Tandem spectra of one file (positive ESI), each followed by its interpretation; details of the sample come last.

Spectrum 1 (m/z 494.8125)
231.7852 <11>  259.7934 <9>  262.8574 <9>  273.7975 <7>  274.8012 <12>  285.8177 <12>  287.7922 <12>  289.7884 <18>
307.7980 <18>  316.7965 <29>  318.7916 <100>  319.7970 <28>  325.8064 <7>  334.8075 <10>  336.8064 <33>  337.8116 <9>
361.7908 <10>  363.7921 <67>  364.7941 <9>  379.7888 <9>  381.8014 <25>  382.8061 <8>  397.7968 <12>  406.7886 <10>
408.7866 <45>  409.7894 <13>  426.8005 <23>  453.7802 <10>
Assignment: Likely inorganic or metal-containing ion. (p = 0.80). Eluted at 10.3 min.

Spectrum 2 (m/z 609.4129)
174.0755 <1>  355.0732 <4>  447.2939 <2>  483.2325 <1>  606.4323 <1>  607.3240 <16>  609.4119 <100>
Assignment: Likely siloxane background ion. A better scan would help confirm this. (p = 0.93). Eluted at 10.4 min.

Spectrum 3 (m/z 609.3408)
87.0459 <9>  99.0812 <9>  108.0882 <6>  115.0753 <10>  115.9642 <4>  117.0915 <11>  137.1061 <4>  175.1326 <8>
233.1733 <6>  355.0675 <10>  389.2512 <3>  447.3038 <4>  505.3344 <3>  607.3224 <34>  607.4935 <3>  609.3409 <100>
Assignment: Formula candidates: C31H49N2O10+ (score 0.08, explains 85%). Fragments with one fitting formula: 87.0459 C4H7O2+. Eluted at 10.6 min.

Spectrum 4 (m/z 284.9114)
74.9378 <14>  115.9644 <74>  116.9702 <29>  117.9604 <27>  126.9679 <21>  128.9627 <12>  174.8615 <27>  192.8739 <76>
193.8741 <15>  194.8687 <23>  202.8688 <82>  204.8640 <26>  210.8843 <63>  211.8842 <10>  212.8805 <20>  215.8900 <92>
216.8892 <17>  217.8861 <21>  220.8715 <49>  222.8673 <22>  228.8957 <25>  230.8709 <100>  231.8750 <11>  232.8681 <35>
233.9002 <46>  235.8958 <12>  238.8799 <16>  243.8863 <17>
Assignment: Likely inorganic or metal-containing ion. (p = 0.80). Eluted at 10.7 min.

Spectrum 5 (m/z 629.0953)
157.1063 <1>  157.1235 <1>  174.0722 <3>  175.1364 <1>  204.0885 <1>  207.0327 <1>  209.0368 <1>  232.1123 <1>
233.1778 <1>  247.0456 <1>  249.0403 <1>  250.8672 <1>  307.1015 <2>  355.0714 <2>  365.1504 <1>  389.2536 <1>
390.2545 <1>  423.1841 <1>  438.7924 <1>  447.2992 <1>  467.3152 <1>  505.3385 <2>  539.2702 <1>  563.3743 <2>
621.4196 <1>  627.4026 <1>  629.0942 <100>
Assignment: Likely siloxane background ion. A better scan would help confirm this. (p = 0.93). Eluted at 10.7 min.

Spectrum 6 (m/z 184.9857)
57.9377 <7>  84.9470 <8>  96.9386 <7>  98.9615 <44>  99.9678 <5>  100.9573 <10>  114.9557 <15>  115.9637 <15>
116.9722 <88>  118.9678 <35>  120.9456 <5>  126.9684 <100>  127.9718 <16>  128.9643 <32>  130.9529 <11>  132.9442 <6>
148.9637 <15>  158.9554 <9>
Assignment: Likely inorganic or metal-containing ion. (p = 0.80). Eluted at 10.8 min.

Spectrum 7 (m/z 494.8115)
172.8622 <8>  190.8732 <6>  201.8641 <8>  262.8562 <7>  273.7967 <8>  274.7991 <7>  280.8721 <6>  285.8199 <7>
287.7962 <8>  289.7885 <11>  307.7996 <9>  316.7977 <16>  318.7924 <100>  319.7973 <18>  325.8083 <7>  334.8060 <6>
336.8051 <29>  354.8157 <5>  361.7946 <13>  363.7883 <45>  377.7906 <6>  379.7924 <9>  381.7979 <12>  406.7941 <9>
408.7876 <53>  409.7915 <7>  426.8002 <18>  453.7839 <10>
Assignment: Likely inorganic or metal-containing ion. (p = 0.80). Eluted at 10.8 min.

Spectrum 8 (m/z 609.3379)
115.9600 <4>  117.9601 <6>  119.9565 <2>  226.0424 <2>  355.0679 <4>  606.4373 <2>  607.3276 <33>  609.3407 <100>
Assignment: Tentative composition C34H50NaO8+. A better scan would help confirm this. Eluted at 11.1 min.

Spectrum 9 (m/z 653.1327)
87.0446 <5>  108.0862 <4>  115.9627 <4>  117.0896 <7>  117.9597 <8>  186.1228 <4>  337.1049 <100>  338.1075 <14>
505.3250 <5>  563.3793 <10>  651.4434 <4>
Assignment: Fragments with one fitting formula: 87.0446 C4H7O2+. Eluted at 11.2 min.

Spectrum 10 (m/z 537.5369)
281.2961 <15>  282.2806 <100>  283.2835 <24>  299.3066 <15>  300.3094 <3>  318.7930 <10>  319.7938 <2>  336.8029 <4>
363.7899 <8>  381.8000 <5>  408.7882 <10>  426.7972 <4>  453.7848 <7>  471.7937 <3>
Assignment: Tentatively N-[2-(hexadecanoylamino)ethyl]hexadecanamide, CCCCCCCCCCCCCCCC(=O)NCCNC(=O)CCCCCCCCCCCCCCC or a related isomer (C34H68N2O2, [M+H]+). Likely class: Fatty Acyls. (p = 0.66). Eluted at 11.2 min.
Ranked candidates for C34H68N2O2 [M+H]+: N-[2-(hexadecanoylamino)ethyl]hexadecanamide, CCCCCCCCCCCCCCCC(=O)NCCNC(=O)CCCCCCCCCCCCCCC (66%); something else (34%)
Peak formulas, by exact mass: m/z 281.2961 C18H37N2+; m/z 282.2806 C18H36NO+; m/z 299.3066 C18H39N2O+

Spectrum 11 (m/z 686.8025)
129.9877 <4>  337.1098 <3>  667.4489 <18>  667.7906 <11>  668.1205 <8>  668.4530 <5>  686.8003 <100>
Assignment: Likely inorganic or metal-containing ion. A better scan would help confirm this. (p = 0.67). Eluted at 11.4 min.

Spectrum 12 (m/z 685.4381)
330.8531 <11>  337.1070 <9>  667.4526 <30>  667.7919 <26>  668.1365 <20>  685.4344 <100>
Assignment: Tentative composition C42H63NaO4P+. This ion alone may not settle the call. Eluted at 11.4 min.

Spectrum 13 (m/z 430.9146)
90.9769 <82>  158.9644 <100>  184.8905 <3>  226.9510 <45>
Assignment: Likely inorganic or metal-containing ion. (p = 0.80). Eluted at 12.2 min.

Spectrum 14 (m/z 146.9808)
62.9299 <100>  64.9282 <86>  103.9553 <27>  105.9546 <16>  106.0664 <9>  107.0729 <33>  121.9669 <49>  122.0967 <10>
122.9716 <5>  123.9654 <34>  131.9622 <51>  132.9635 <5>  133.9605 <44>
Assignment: Likely inorganic or metal-containing ion. (p = 0.80). Eluted at 12.2 min.

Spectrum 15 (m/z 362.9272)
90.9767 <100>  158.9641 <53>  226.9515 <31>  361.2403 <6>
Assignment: Probably not a sample metabolite as such: salt cluster ion, C2H9O10SNa6+. (p = 0.97). Eluted at 12.2 min.

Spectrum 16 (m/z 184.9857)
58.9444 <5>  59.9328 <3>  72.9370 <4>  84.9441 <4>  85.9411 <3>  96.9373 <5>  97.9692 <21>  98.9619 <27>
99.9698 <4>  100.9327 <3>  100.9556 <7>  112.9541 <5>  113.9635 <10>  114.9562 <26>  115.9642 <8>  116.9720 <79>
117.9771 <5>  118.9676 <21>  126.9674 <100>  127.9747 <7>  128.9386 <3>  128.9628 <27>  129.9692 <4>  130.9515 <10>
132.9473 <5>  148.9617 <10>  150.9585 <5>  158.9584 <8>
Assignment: Likely inorganic or metal-containing ion. (p = 0.80). Eluted at 12.2 min.

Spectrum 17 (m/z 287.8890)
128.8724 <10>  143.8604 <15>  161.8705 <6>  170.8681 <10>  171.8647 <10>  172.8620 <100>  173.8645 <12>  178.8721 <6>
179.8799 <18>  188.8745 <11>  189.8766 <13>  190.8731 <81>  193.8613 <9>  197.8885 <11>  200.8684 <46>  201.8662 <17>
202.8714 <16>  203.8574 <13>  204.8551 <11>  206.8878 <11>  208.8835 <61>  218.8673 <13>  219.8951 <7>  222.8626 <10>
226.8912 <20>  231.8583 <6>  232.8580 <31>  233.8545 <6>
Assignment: Likely inorganic or metal-containing ion. (p = 0.80). Eluted at 12.4 min.

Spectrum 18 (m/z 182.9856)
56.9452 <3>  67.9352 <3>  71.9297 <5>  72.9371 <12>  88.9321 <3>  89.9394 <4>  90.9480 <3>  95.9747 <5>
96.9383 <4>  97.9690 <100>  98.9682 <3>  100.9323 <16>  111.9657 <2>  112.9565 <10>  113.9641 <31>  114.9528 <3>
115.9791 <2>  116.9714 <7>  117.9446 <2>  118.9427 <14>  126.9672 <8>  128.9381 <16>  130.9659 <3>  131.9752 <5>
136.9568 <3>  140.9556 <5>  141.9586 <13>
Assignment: Likely inorganic or metal-containing ion. (p = 0.80). Eluted at 12.4 min.

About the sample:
Sample origin: Homo sapiens
Acquired on: maXis
Preparation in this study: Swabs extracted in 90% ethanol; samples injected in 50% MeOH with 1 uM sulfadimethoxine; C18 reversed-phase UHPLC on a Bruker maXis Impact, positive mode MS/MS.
Sample metadata: method: C18 RP-UHPLC, positive, Bruker maXis Impact; clinical group: pregnant; material: rectal swab; treatment: after probiotic supplement
Project: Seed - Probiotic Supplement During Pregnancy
